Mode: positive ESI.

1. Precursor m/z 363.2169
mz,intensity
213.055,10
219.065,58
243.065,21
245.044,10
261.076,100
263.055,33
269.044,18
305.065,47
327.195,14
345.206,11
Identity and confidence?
Ion C21H31O5+, likely [M+H]+ of C21H30O5; structure open. Much of the strong signal is not assigned to this ion. Elutes at 3.5 min.

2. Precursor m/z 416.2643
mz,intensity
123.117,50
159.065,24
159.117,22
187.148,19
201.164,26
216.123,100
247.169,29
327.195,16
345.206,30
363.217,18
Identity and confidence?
Best ion formula, uncertain: C21H38NO7+. Elutes at 3.5 min.
Peak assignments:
m/z 123.117 C9H15+
m/z 159.065 C7H11O4+
m/z 159.117 C12H15+
m/z 187.148 C14H19+
m/z 201.164 C15H21+
m/z 216.123 C10H18NO4+
m/z 327.195 C21H27O3+ (loss of H11NO4)
m/z 345.206 C21H29O4+ (loss of H9NO3)
m/z 363.217 C21H31O5+ (loss of 2 H2O + NH3)

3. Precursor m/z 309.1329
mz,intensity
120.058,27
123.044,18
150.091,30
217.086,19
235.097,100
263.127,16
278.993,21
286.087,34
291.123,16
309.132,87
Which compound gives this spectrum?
Ion C16H21O6+, likely [M+H]+ of C16H20O6; structure open. This scan alone may not settle the call. Elutes at 3.5 min.
Peak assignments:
m/z 120.058 C8H8O+•
m/z 123.044 C7H7O2+ (loss of C9H14O4)
m/z 217.086 C13H13O3+ (loss of C3H8O3)
m/z 235.097 C13H15O4+ (loss of C3H6O2)
m/z 263.127 C15H19O4+ (loss of CH2O2)
m/z 291.123 C16H19O5+ (loss of H2O)
m/z 309.132 C16H21O6+ precursor

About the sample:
Sample origin: Alternaria
MS platform: Q Exactive
Preparation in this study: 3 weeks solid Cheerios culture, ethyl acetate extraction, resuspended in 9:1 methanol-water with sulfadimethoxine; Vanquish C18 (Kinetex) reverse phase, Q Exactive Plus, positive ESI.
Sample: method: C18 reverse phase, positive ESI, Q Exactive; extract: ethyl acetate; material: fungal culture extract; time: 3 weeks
Data set: Chemical and Genetic Fungal Diversity
Repository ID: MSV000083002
